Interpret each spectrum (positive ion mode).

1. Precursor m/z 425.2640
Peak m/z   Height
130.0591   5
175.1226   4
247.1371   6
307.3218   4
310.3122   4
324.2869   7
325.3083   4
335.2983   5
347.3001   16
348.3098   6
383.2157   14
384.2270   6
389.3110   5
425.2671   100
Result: Tentative composition C20H42O7P+. This scan alone may not settle the call. RT = 6.9 min

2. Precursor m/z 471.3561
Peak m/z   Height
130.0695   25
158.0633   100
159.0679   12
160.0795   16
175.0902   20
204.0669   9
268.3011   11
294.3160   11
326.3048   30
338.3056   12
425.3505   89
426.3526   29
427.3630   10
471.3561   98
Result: Tentative composition C29H47N2O3+. RT = 6.7 min

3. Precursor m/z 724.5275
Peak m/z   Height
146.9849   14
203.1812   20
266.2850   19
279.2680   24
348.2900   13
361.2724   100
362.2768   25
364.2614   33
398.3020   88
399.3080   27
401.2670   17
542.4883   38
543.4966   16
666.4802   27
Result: The ion is C41H75NO7P+. Confidence 0.97. RT = 7.0 min.
Peaks: 146.9849 C4H4O4P+ | 203.1812 C15H23+ | 266.2850 C18H36N+ | 279.2680 C19H35O+ | 348.2900 C22H38NO2+ | 364.2614 C18H39NO4P+ | 401.2670 C18H42O7P+

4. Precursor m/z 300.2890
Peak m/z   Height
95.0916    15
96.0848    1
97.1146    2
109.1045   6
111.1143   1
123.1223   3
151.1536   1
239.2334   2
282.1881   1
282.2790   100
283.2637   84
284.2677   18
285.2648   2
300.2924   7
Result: The ion is C18H38NO2+. This scan alone may not settle the call. Confidence 0.97. RT = 6.7 min.
Peaks: 282.2790 C18H36NO+ (loss of H2O) | 283.2637 C18H35O2+ (loss of NH3) | 300.2924 C18H38NO2+ (precursor)

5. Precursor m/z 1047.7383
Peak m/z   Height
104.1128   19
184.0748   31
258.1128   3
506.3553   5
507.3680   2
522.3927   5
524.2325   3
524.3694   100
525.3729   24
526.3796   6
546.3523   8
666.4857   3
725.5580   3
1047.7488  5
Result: The ion is C52H109N2O14P2+. Some main peaks are unassigned, so the spectrum may be mixed. RT = 6.4 min

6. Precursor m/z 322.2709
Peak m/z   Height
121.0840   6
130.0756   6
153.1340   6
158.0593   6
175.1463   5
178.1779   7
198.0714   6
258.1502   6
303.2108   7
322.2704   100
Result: The ion is C18H37NNaO2+. Another ion of the same compound would help confirm this. RT = 6.7 min

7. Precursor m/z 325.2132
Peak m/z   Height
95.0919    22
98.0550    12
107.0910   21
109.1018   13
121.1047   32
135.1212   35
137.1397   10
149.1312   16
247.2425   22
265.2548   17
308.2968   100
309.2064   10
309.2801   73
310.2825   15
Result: The ion is C20H30NaO2+. Another ion of the same compound would help confirm this. Some main peaks are unassigned, so the spectrum may be mixed. RT = 6.9 min

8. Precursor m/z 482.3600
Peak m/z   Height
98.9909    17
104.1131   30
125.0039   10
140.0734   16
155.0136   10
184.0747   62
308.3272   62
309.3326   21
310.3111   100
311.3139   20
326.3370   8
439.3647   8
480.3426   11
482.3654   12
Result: Tentative composition C24H53NO6P+. This scan alone may not settle the call. RT = 6.8 min

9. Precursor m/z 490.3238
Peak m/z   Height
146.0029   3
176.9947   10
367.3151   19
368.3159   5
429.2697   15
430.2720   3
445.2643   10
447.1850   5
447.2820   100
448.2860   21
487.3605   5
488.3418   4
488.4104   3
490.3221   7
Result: The ion is C23H50NNaO6P+. This scan alone may not settle the call. RT = 6.5 min

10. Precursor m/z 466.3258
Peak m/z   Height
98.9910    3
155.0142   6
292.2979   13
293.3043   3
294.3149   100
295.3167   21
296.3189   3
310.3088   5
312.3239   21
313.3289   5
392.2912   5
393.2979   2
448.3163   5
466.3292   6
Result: The ion is C23H49NO6P+. This scan alone may not settle the call. Confidence 0.94. RT = 6.4 min.
Peaks: 294.3149 C20H40N+ (loss of C3H9O6P) | 392.2912 C20H43NO4P+ (loss of C3H6O2) | 466.3292 C23H49NO6P+ (precursor)

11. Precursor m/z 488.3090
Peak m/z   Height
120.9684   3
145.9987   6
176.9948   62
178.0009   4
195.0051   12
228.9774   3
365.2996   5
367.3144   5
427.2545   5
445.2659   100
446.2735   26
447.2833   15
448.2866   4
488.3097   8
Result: The ion is C23H48NNaO6P+. RT = 6.6 min

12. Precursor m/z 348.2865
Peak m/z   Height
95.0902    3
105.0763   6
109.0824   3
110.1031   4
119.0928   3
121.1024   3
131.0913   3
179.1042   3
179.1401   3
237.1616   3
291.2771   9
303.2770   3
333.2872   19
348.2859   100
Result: The ion is C20H39NNaO2+. Another ion of the same compound would help confirm this. RT = 6.9 min

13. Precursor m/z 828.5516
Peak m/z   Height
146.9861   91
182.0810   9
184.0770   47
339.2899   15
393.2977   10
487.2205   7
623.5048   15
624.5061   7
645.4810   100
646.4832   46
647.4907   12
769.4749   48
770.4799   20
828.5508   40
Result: A weak lead: PC 38:6, C46H80NO8P, [M+Na]+. Confidence 0.63. RT = 6.9 min.
Peaks: 146.9861 C4H4O4P+ | 184.0770 C12H10NO+ | 393.2977 C22H42NaO4+ | 828.5508 C46H80NNaO8P+ (precursor)

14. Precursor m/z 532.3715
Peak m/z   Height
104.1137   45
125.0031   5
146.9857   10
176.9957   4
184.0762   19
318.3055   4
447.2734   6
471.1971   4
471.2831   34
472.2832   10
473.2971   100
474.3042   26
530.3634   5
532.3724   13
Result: The ion is C26H56NNaO6P+. This scan alone may not settle the call. RT = 6.7 min

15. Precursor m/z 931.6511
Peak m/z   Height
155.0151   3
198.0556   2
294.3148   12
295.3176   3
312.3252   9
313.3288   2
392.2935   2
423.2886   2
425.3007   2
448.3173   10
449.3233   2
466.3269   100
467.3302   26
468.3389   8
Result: Tentative composition C46H97N2O12P2+. Confidence 0.80. RT = 6.6 min.
Peaks: 294.3148 C20H40N+ | 312.3252 C20H42NO+

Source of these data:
Source given for the study: animalia
Mass spectrometer: maXis
Preparation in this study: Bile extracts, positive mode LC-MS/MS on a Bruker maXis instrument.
Method: positive mode LC-MS/MS, maXis
Material: bile
Data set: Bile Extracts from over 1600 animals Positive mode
